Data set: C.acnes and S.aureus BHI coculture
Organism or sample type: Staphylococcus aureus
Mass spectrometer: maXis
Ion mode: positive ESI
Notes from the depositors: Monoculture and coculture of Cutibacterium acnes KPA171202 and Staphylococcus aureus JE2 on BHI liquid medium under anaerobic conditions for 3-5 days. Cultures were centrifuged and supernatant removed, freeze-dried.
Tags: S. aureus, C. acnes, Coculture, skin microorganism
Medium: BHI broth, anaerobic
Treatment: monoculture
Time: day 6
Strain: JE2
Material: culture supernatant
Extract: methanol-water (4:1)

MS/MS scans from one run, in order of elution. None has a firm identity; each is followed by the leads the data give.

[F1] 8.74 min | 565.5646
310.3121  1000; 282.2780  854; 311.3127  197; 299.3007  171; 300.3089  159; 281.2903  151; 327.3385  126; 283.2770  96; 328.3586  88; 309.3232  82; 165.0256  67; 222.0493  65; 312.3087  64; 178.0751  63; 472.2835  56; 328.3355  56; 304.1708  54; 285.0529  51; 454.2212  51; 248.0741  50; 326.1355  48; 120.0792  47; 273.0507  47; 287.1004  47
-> Composition C36H73N2O2+; not identified further. A better scan would help confirm this.

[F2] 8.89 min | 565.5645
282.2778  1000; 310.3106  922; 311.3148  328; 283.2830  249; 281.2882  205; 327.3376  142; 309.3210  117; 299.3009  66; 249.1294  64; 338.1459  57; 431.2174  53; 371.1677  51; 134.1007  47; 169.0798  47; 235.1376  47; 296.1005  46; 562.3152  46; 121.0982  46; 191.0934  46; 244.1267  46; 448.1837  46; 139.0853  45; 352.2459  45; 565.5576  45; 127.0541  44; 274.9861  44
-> Composition C36H73N2O2+; not identified further. A better scan would help confirm this.

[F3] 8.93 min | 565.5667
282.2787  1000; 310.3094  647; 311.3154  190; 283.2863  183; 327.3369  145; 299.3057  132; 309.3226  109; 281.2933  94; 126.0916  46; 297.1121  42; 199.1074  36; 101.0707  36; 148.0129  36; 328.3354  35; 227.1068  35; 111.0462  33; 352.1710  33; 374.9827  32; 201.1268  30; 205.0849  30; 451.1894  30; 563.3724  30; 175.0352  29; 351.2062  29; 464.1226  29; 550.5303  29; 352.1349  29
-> Likely N-[2-(hexadecanoylamino)ethyl]octadecanamide, CCCCCCCCCCCCCCCCCC(=O)NCCNC(=O)CCCCCCCCCCCCCCC or a close isomer (C36H72N2O2, [M+H]+).
Structure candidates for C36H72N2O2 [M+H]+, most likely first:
  N-[2-(hexadecanoylamino)ethyl]octadecanamide, CCCCCCCCCCCCCCCCCC(=O)NCCNC(=O)CCCCCCCCCCCCCCC, p=0.72
  other, p=0.28

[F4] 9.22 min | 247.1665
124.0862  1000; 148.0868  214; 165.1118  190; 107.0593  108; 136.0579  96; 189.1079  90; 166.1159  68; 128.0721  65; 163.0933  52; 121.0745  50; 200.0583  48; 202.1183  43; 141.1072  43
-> Ion formula probably C12H19N6+. A better scan would help confirm this.

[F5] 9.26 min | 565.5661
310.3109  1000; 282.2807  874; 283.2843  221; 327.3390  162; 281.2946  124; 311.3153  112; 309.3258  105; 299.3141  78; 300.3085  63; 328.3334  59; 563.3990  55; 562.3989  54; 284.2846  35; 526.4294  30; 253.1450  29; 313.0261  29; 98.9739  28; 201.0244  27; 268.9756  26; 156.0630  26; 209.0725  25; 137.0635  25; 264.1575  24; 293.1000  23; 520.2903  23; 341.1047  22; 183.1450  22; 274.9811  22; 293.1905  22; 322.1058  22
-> Composition C36H73N2O2+; not identified further. A better scan would help confirm this.

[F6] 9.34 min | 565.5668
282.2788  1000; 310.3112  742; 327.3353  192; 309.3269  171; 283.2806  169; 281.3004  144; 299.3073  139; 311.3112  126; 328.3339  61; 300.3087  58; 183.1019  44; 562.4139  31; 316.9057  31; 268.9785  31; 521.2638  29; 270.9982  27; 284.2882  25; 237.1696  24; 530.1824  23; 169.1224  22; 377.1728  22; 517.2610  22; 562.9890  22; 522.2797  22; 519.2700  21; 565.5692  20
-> Composition C36H73N2O2+; not identified further. A better scan would help confirm this.

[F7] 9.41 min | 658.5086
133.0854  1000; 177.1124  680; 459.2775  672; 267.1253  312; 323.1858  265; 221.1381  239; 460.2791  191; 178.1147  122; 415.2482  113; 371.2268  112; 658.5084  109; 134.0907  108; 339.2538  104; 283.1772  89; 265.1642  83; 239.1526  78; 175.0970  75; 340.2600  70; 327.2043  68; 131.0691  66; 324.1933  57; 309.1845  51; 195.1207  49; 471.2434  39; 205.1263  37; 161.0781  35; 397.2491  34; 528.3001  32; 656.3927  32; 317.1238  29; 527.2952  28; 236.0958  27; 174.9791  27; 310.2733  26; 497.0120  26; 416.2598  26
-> Ion formula probably C33H72NO11+. The call may need more than this one scan.

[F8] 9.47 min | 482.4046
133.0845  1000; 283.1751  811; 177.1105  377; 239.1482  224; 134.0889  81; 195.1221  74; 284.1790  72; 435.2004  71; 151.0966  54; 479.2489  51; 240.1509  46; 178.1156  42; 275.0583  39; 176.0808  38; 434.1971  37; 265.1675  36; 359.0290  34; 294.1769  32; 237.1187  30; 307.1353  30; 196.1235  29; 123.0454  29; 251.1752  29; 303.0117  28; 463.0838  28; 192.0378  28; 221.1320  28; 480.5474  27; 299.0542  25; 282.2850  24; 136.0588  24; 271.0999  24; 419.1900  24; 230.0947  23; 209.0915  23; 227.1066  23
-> C25H56NO7+; most likely C25H52O7 as [M+NH4]+. No structure assigned. Likely class: Organooxygen compounds.
Structure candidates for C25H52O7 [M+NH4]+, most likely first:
  CCCCCCCCCCCCCOCCOCCOCCOCCOCCOCCO, p=0.24
  CCCCCCCCCCCC(C)OCCOCCOCCOCCOCCOCCO (in silico), p=0.08
  other, p=0.68

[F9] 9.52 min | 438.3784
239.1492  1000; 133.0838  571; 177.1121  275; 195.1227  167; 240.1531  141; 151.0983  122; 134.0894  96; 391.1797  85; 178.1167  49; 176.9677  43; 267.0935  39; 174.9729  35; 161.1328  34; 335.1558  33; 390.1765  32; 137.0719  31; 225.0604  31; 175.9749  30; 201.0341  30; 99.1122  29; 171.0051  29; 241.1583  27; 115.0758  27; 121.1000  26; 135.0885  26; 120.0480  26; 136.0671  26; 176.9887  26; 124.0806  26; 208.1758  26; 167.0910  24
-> Ion formula probably C23H52NO6+. The call may need more than this one scan.

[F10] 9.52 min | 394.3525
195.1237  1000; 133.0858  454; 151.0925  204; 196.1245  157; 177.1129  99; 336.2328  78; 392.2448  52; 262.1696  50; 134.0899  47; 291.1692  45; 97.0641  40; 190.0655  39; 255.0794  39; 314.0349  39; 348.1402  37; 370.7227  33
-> Ion formula probably C21H48NO5+. The call may need more than this one scan.

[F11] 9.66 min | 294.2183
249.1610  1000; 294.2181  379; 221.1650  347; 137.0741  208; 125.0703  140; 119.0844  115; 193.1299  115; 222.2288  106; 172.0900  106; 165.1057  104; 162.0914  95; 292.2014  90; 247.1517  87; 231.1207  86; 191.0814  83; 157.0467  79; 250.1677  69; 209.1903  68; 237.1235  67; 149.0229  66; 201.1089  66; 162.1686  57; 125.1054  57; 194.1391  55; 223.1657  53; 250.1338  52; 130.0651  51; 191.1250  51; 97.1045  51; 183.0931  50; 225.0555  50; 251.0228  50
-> Ion formula probably C16H28N3O2+. A better scan would help confirm this.

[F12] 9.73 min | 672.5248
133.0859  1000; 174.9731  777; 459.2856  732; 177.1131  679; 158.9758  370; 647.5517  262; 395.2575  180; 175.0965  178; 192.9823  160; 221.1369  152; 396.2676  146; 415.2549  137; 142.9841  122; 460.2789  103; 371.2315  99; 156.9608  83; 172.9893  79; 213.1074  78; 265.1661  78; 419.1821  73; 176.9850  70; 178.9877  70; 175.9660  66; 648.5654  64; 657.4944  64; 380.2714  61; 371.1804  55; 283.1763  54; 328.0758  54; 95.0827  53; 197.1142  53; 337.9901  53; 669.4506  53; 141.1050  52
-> Ion formula probably C34H74NO11+.

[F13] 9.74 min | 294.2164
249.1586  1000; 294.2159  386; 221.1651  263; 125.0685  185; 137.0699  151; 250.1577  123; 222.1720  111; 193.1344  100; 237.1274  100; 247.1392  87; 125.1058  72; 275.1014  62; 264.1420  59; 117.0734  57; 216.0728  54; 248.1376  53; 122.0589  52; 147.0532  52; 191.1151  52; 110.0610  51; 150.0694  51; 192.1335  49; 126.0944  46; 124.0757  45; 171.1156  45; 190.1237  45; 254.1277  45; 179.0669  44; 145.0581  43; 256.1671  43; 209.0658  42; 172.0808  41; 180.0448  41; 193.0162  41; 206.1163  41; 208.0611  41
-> C16H28N3O2+; most likely C16H27N3O2 as [M+H]+. No structure assigned. A better scan would help confirm this.

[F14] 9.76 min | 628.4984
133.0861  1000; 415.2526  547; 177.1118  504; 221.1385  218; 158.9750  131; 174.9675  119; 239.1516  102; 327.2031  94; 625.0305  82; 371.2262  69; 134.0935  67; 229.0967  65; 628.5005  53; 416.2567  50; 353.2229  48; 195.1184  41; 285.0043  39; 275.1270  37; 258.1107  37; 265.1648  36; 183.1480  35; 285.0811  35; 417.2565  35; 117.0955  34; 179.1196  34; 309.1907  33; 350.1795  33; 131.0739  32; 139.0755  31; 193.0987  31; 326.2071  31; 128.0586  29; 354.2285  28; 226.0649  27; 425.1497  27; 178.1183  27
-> C32H70NO10+; most likely C32H66O10 as [M+NH4]+. No structure assigned. Likely class: Organooxygen compounds.
Structure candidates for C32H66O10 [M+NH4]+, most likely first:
  CCCCCCCCCCCCCCOCCOCCOCCOCCOCCOCCOCCOCCOCCO, p=0.51
  other, p=0.49

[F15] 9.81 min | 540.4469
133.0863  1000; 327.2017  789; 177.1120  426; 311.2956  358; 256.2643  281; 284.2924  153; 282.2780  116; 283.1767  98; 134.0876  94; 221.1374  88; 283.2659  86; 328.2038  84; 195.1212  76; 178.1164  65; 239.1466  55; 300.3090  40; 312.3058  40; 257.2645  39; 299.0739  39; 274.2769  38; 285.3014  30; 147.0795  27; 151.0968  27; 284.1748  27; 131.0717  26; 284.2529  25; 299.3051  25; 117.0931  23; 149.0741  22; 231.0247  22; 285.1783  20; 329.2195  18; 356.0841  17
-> Ion formula probably C28H62NO8+. A better scan would help confirm this.
Structure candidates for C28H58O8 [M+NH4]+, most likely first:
  CCCCCCCCCCCCCCOCCOCCOCCOCCOCCOCCOCCO, p=0.28
  other, p=0.72

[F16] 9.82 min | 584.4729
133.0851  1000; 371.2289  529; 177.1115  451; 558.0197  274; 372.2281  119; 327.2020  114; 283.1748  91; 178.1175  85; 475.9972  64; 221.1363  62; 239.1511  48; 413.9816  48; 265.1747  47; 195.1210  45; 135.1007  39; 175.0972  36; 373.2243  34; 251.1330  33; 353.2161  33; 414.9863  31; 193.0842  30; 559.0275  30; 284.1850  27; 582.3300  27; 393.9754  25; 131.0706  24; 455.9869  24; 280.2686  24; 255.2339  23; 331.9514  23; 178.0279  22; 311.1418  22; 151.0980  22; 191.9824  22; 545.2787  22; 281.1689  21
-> Tentatively CCCCCCCCCCCCCCOCCOCCOCCOCCOCCOCCOCCOCCO or a related isomer (C30H62O9, [M+NH4]+). A better scan would help confirm this.
Structure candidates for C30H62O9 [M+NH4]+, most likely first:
  CCCCCCCCCCCCCCOCCOCCOCCOCCOCCOCCOCCOCCO, p=0.62
  other, p=0.38
